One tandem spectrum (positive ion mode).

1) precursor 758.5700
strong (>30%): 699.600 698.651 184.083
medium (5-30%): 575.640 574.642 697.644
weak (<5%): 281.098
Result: Best ion formula, uncertain: C42H81NO8P+. Elutes at 55.7 min.

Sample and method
Sample origin: Mus musculus; MERS coronavirus
Mass spectrometer: LTQ Orbitrap Velos
Preparation in this study: MPLEx chloroform/methanol extraction of lung homogenate; lipid (organic) phase analysed by LC-MS/MS on an LTQ Orbitrap Velos, positive mode, HSS T3 column.
Material: lung
Method: lipidomics LC-MS/MS positive mode, LTQ Orbitrap Velos, HSS T3
Dose: 5x10^4 pfu
Strain: C57BL/6J-hDPP4
Time: day 7
Treatment: icMERS-CoV MA1 infection, 5x10^4 pfu
Study: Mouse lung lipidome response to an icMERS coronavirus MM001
